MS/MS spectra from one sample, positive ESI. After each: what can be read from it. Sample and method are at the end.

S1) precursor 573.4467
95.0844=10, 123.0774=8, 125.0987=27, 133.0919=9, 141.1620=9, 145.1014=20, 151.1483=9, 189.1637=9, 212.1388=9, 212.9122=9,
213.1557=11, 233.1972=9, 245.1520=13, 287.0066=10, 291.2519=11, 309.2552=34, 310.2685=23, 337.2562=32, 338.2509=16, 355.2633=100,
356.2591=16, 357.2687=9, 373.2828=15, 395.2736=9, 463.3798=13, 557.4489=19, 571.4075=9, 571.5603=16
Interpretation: By mass alone: 151.1483 C11H19+, 145.1014 C11H13+. Elutes at 530 s.

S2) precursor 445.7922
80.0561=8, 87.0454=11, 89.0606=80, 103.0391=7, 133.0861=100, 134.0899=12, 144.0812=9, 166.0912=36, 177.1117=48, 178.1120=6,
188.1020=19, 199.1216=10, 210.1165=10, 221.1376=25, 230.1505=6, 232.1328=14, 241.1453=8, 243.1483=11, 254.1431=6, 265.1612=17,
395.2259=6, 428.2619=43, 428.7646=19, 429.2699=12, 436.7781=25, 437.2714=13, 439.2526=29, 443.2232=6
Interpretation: Mass differences fit NH3 to 428.7646. By mass alone: 144.0812 C10H10N+, 103.0391 C4H7O3+. Elutes at 197 s.

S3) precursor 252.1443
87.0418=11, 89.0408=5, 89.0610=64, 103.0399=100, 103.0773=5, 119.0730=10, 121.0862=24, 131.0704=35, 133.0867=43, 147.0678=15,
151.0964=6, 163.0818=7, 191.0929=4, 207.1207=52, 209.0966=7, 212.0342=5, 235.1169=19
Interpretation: Best ion formula, uncertain: C10H22NO6+. This ion alone may not settle the call. Elutes at 107 s.

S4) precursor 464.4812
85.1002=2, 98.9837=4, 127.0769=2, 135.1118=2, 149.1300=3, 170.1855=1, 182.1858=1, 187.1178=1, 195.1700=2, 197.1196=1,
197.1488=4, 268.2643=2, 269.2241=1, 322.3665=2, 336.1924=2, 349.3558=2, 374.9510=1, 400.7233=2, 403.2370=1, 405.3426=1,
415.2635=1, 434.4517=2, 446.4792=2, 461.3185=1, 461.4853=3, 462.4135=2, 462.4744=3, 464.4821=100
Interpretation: By mass alone: 135.1118 C5H15N2O2+, 85.1002 C6H13+. Elutes at 588 s.

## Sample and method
Organism or sample type: Homo sapiens
Instrument: maXis
Study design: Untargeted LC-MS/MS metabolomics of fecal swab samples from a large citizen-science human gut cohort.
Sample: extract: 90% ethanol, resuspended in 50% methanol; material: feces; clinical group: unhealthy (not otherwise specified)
Study: AmericanGut3K dataset
Tags: Fecal
MassIVE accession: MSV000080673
